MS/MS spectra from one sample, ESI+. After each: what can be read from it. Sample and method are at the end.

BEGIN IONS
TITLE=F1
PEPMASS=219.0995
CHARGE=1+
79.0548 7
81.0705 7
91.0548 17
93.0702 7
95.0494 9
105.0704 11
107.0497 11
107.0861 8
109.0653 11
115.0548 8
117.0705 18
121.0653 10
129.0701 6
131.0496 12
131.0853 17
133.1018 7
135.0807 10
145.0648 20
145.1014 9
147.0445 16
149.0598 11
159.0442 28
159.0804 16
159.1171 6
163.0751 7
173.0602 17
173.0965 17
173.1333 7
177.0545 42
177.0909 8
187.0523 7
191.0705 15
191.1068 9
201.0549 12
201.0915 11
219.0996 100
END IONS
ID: Ion C11H16NaO3+, likely [M+Na]+ of C11H16O3; structure open. This ion alone may not settle the call. (p = 0.72). Elutes at 238 s.
Peak assignments: 219.0996 C11H16NaO3+ precursor; 177.0909 C11H13O2+ (H3NaO lost); 163.0751 C10H11O2+ (CH5NaO lost); 159.0804 C11H11O+ (H5NaO2 lost); 149.0598 C9H9O2+ (C2H7NaO lost); 145.1014 C11H13+ (H3NaO3 lost); 145.0648 C10H9O+ (CH7NaO2 lost); 135.0807 C9H11O+ (C2H5NaO2 lost); 133.1018 C10H13+ (CH3NaO3 lost); 131.0853 C10H11+ (CH5NaO3 lost); 131.0496 C9H7O+ (C2H9NaO2 lost); 129.0701 C10H9+ (CH7NaO3 lost); 121.0653 C8H9O+ (C3H7NaO2 lost); 117.0705 C9H9+ (C2H7NaO3 lost); 115.0548 C9H7+ (C2H9NaO3 lost); 109.0653 C7H9O+ (C4H7NaO2 lost); 107.0861 C8H11+ (C3H5NaO3 lost); 107.0497 C7H7O+ (C4H9NaO2 lost); 105.0704 C8H9+ (C3H7NaO3 lost); 95.0494 C6H7O+ (C5H9NaO2 lost); 93.0702 C7H9+ (C4H7NaO3 lost); 91.0548 C7H7+ (C4H9NaO3 lost); 81.0705 C6H9+ (C5H7NaO3 lost); 79.0548 C6H7+ (C5H9NaO3 lost)

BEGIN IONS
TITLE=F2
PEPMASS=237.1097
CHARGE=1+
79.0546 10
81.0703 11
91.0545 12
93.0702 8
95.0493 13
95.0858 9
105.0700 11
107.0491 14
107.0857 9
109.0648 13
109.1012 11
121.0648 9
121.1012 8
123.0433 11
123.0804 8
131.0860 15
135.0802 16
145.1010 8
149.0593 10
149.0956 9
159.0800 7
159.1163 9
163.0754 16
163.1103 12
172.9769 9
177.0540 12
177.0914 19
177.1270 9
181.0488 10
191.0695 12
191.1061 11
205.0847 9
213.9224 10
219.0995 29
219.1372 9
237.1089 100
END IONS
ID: Tentative composition C11H18NaO4+. This spectrum alone may not be enough to confirm it. (p = 0.68). Elutes at 240 s.
Peak assignments: 237.1089 C11H18NaO4+ precursor; 219.0995 C11H16NaO3+ (H2O lost); 205.0847 C10H14NaO3+ (CH4O lost); 177.0914 C11H13O2+ (H5NaO2 lost); 163.1103 C9H16NaO+ (C2H2O3 lost); 163.0754 C10H11O2+ (CH7NaO2 lost); 159.0800 C11H11O+ (H7NaO3 lost); 149.0956 C10H13O+ (CH5NaO3 lost); 149.0593 C9H9O2+ (C2H9NaO2 lost); 145.1010 C11H13+ (H5NaO4 lost); 135.0802 C9H11O+ (C2H7NaO3 lost); 131.0860 C10H11+ (CH7NaO4 lost); 123.0804 C8H11O+ (C3H7NaO3 lost); 121.1012 C9H13+ (C2H5NaO4 lost); 121.0648 C8H9O+ (C3H9NaO3 lost); 109.1012 C8H13+ (C3H5NaO4 lost); 109.0648 C7H9O+ (C4H9NaO3 lost); 107.0857 C8H11+ (C3H7NaO4 lost); 107.0491 C7H7O+ (C4H11NaO3 lost); 105.0700 C8H9+ (C3H9NaO4 lost); 95.0858 C7H11+ (C4H7NaO4 lost); 95.0493 C6H7O+ (C5H11NaO3 lost); 93.0702 C7H9+ (C4H9NaO4 lost); 91.0545 C7H7+ (C4H11NaO4 lost); 81.0703 C6H9+ (C5H9NaO4 lost); 79.0546 C6H7+ (C5H11NaO4 lost)

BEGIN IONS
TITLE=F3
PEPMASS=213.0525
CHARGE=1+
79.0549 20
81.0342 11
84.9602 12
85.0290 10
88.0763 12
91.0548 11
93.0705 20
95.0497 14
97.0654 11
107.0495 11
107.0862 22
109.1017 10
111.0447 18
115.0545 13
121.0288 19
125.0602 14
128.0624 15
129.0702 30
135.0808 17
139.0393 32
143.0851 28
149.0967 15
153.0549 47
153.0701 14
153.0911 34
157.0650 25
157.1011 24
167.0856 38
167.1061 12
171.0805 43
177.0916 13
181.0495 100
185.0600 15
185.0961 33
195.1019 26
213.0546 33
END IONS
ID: Composition C11H10NaO3+; not identified further. This ion alone may not settle the call. Elutes at 240 s.

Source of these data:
Organism or sample type: Stachytarpheta cayennensis
MS platform: Q Exactive
Preparation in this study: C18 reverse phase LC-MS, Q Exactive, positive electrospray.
Extract: methanol-water (4:1)
Method: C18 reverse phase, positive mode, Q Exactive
Latitude and longitude as deposited: 21.64 N, 158.07 W
Material: plant
Project: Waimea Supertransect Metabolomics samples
